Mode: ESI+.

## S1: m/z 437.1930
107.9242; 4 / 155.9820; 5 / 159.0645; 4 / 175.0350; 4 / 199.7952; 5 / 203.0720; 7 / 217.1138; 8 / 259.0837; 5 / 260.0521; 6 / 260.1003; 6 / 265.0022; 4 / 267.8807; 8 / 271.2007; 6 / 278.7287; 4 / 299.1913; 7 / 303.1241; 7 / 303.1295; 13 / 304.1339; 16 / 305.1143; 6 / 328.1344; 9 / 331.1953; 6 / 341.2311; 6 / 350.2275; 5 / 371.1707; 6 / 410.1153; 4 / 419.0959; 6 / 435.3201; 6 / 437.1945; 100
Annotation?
Tentative composition C24H30NaO6+. A better scan would help confirm this. tR 5.3 min.

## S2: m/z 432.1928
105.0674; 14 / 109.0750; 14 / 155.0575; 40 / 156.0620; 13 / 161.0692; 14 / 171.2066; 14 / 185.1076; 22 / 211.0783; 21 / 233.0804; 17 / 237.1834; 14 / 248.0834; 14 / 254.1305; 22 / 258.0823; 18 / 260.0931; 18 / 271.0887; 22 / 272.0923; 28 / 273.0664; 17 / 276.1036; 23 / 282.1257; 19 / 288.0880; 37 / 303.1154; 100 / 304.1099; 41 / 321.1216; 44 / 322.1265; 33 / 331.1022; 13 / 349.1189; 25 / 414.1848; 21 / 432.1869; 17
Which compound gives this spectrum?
Tentative composition C25H26N3O4+. tR 5.5 min.
Annotated peaks: m/z 105.0674 C3H9N2O2+ | m/z 109.0750 C6H9N2+ | m/z 185.1076 C12H13N2+ | m/z 211.0783 C14H11O2+ | m/z 233.0804 C13H13O4+ | m/z 248.0834 C15H10N3O+ | m/z 254.1305 C15H16N3O+ | m/z 260.0931 C14H14NO4+ | m/z 271.0887 C18H11N2O+ | m/z 272.0923 C15H14NO4+ | m/z 273.0664 C17H9N2O2+ | m/z 276.1036 C18H14NO2+ | m/z 321.1216 C19H17N2O3+ | m/z 322.1265 C23H16NO+ | m/z 349.1189 C20H17N2O4+ | m/z 414.1848 C25H24N3O3+

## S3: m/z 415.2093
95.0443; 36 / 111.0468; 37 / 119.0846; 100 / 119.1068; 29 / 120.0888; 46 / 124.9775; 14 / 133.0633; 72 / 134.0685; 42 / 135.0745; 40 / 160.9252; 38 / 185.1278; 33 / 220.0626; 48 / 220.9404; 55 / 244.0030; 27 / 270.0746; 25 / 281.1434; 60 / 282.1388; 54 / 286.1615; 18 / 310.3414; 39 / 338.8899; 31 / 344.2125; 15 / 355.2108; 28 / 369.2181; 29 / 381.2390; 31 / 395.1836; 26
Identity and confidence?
Tentative composition C24H31O6+. A better scan would help confirm this. Much of the strong signal is not assigned to this ion. tR 5.5 min.

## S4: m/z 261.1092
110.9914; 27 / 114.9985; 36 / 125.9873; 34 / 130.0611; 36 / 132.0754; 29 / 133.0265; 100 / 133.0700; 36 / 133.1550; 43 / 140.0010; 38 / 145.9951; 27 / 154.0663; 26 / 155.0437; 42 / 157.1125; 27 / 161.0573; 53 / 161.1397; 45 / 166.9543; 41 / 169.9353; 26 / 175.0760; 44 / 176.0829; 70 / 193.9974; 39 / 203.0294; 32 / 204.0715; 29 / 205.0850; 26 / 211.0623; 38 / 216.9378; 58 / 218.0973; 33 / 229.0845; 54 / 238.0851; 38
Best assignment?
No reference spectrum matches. No confident formula. Neutral losses: CH4O to 229.0845. By mass alone: 161.1397 C6H17N4O+. tR 4.6 min.

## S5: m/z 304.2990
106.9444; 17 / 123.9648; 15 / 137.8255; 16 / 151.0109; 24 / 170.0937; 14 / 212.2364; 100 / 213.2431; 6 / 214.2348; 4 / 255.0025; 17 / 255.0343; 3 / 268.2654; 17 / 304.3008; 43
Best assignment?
Tentative composition C21H38N+. tR 5.6 min.

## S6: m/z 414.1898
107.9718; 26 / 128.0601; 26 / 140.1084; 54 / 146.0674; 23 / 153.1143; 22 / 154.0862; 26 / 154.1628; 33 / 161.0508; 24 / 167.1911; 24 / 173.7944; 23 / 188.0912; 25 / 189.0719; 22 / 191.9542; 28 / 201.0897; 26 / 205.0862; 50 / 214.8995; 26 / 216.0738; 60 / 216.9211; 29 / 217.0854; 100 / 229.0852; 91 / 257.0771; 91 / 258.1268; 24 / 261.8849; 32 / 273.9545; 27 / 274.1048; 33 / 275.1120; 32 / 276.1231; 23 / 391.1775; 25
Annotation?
Tentatively Cc1cc(OCC(=O)NCC2CCC(C(=O)O)CC2)c2c3c(c(=O)oc2c1)CCC3 or a related isomer (C23H27NO6, [M+H]+). tR 4.7 min.

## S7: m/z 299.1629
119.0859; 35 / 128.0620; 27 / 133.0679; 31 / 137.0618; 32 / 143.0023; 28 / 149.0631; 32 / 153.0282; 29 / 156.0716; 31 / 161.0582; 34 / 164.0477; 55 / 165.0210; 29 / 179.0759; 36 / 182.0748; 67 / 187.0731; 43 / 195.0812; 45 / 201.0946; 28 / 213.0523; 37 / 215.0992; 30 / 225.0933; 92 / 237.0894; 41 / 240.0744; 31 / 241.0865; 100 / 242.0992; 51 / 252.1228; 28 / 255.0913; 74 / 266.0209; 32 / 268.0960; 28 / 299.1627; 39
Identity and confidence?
Tentative composition C19H23O3+. Much of the strong signal is not assigned to this ion. tR 5.5 min.

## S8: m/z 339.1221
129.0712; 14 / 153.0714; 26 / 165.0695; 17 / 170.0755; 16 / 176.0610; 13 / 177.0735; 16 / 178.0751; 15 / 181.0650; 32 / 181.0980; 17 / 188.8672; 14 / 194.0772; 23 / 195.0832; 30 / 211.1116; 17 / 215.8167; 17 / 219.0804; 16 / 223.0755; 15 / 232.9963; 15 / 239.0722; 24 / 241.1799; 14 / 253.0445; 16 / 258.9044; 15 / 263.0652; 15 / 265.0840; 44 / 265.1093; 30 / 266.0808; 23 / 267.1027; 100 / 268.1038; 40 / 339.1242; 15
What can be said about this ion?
Likely formula C20H18O5 ([M+H]+, ion C20H19O5+). tR 5.6 min.

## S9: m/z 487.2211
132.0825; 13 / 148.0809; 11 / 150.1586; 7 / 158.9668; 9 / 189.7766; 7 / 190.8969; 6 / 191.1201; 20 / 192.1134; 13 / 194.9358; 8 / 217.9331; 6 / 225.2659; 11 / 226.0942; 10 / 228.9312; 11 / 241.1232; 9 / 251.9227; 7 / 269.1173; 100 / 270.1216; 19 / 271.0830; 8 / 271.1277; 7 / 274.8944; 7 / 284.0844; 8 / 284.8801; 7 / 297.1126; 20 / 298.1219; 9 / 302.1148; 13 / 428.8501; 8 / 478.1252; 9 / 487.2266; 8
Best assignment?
Tentatively Cc1c(CC(=O)N2CC3CC(C2)c2cccc(=O)n2C3)c(=O)oc2cc3occ(C(C)(C)C)c3cc12 or a related isomer (C29H30N2O5, [M+H]+). Likely class: Coumarins and derivatives. tR 5.1 min.
Candidates for C29H30N2O5 [M+H]+, with the chance of each: Cc1c(CC(=O)N2CC3CC(C2)c2cccc(=O)n2C3)c(=O)oc2cc3occ(C(C)(C)C)c3cc12: 0.41 | none of these: 0.59
Annotated peaks: m/z 132.0825 C9H10N+ | m/z 191.1201 C11H15N2O+ | m/z 241.1232 C16H17O2+ | m/z 269.1173 C17H17O3+ | m/z 297.1126 C18H17O4+ | m/z 298.1219 C21H16NO+ | m/z 487.2266 precursor

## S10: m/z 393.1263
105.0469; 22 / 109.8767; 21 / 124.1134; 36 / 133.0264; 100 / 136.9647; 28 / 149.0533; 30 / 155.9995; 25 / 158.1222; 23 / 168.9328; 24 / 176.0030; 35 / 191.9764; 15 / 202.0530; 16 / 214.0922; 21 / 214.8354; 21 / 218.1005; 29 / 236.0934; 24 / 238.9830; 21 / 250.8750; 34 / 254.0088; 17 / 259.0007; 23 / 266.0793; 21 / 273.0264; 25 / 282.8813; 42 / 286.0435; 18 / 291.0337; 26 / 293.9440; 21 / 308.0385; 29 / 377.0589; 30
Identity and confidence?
Tentative composition C21H22NaO6+. Another ion of the same compound would help confirm this. Much of the strong signal is not assigned to this ion. tR 4.5 min.

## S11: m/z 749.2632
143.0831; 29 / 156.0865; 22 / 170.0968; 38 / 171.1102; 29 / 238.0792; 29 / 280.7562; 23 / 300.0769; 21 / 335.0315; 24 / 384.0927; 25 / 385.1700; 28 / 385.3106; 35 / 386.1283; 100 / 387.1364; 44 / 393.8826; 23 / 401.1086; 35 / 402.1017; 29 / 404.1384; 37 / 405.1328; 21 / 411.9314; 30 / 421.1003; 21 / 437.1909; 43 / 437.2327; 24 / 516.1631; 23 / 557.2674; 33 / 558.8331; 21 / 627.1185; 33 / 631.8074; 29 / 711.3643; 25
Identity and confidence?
[2M+Na]+ of C21H18FN3O2; best candidate, uncertain: CCC1c2[nH]c3ccccc3c2Cc2c(O)n(-c3ccc(F)cc3)c(=O)n21. Likely class: Indoles and derivatives. Another ion of the same compound would help confirm this. tR 5.6 min.
Annotated peaks: m/z 171.1102 C6H16N2NaO2+

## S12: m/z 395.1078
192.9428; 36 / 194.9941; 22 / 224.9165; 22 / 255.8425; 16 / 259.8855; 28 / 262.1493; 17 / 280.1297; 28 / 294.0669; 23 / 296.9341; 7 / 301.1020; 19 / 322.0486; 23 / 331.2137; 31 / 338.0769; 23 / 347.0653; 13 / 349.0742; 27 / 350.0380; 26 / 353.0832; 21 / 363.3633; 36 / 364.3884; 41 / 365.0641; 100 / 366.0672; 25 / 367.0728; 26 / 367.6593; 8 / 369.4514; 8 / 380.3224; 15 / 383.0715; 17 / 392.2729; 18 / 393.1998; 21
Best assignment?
Tentative composition C20H20NaO7+. A better scan would help confirm this. Much of the strong signal is not assigned to this ion. tR 5.2 min.

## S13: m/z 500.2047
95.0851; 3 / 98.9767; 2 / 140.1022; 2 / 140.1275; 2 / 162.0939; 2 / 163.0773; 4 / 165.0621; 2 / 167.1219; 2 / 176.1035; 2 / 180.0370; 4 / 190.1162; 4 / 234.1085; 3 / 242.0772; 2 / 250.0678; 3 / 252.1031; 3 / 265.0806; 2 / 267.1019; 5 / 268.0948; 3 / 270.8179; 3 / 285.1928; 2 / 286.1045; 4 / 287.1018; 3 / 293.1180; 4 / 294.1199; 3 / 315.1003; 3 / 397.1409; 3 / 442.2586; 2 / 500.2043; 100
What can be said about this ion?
[M+Na]+ of C28H31NO6, probably CCc1cc2c(-c3ccccc3)cc(=O)oc2cc1OC(C)C(=O)NCC1CCC(C(=O)O)CC1. Likely class: Neoflavonoids. Another ion of the same compound would help confirm this. tR 5.4 min.
Annotated peaks: m/z 163.0773 C10H11O2+ | m/z 176.1035 C9H15NNaO+ | m/z 234.1085 C11H17NNaO3+ | m/z 286.1045 C14H17NNaO4+ | m/z 287.1018 C18H16NaO2+ | m/z 500.2043 precursor

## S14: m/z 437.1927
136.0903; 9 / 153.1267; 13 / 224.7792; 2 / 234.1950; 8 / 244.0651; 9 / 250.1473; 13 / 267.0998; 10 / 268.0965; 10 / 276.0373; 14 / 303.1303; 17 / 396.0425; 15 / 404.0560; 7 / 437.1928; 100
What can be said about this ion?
Tentative composition C24H30NaO6+. A better scan would help confirm this. tR 5.4 min.

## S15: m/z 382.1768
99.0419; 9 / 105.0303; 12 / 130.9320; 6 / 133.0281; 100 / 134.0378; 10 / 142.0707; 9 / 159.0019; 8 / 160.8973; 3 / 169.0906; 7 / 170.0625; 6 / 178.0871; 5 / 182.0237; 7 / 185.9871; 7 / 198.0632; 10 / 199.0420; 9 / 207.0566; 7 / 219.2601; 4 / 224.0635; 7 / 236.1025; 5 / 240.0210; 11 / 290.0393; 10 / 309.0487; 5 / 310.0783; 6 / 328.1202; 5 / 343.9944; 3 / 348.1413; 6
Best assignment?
Tentative composition C21H24N3O4+. tR 4.5 min.
Candidates for C21H20N2O4 [M+NH4]+, with the chance of each: CCc1ccc(NC(=O)C2CCC(=O)N2C2OC(=O)c3ccccc32)cc1: 0.20 | Cc1ccc(NC(=O)C2CCC(=O)N2C2OC(=O)c3ccccc32)cc1C: 0.04 | CCc1ccccc1NC(=O)C1CCC(=O)N1C1OC(=O)c2ccccc21: 0.04 | Cc1cc(C)cc(NC(=O)C2CCC(=O)N2C2OC(=O)c3ccccc32)c1: 0.03 | none of these: 0.69
Annotated peaks: m/z 105.0303 C2H5N2O3+ | m/z 133.0281 C8H5O2+ | m/z 170.0625 C11H8NO+ | m/z 178.0871 C10H12NO2+ | m/z 207.0566 C13H7N2O+ | m/z 236.1025 C11H14N3O3+

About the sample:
Acquired on: maXis
Study design: Spectral library of NIH Natural Product Library compounds, each acquired as a single pure compound at 10 µM in methanol by LC-MS/MS. There is no biological comparison; the runs serve as reference spectra.
This injection: run type: standard; material: natural product library compound MLS001140934; method: Bruker maXis qTOF, positive ESI, C18 reversed phase LC-MS/MS
Title: NIH Natural Products Library
